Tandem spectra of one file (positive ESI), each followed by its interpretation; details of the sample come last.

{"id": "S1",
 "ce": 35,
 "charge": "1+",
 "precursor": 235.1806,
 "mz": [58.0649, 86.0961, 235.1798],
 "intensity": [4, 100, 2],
 "label": ["", "C5H12N+", "C14H23N2O+ (precursor)"]}
Call: Likely formula C14H22N2O ([M+H]+, ion C14H23N2O+). Confidence 0.99. RT = 584 s

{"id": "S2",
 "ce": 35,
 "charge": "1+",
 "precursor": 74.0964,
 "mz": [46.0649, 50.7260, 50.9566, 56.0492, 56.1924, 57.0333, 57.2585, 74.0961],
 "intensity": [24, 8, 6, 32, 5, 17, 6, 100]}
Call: Composition C4H12N+; not identified further. This scan alone may not settle the call. RT = 585 s

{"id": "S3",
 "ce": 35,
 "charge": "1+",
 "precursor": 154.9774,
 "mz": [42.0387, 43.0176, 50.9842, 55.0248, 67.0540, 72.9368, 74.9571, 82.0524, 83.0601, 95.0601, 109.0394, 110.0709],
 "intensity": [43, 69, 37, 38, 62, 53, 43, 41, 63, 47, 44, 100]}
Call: Likely inorganic or metal-containing ion. This scan alone may not settle the call. Confidence 0.78. RT = 585 s

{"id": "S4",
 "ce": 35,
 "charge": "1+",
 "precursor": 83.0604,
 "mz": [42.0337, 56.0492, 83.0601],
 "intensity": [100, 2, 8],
 "label": ["C2H4N+ (C2H3N lost)", "", "C4H7N2+ (precursor)"]}
Call: Composition C4H7N2+; not identified further. Confidence 0.99. RT = 586 s

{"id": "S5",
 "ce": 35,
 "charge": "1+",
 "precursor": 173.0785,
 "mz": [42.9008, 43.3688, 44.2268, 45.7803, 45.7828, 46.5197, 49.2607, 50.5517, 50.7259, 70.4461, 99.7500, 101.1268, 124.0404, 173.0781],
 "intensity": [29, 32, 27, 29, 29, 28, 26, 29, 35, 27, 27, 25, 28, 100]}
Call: Composition C6H14NaO4+; not identified further. Another ion of the same compound would help confirm this. Much of the strong signal is not assigned to this ion. RT = 586 s

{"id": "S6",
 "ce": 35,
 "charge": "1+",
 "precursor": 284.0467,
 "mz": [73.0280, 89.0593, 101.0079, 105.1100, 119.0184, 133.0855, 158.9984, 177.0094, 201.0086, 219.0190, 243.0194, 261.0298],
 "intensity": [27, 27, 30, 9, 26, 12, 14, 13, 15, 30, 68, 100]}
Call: By mass alone: 73.0280 C3H5O2+. RT = 588 s

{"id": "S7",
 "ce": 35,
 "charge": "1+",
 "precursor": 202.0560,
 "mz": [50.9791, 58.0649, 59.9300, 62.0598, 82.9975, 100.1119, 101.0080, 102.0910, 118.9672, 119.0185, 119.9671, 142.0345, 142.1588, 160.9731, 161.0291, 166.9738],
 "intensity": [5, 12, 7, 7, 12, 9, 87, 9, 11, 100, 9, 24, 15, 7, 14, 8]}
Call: Mass differences fit C2H4O2 to 142.0345. RT = 589 s

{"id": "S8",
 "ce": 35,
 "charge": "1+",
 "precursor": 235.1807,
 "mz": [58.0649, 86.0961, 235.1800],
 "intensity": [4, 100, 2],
 "label": ["C3H8N+", "C5H12N+", "C14H23N2O+ (precursor)"]}
Call: Likely formula C14H22N2O ([M+H]+, ion C14H23N2O+). Confidence 0.99. RT = 589 s

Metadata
Organism or sample type: Homo sapiens
Acquired on: Thermo Orbitrap Fusion Lumos Tribrid
Study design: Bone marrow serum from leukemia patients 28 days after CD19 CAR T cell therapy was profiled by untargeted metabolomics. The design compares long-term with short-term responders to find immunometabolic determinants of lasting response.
Time: day 28 after CAR T infusion
Material: bone marrow serum
Method: HILIC positive
Clinical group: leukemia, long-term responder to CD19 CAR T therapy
Treatment: CD19 CAR T cell therapy
Data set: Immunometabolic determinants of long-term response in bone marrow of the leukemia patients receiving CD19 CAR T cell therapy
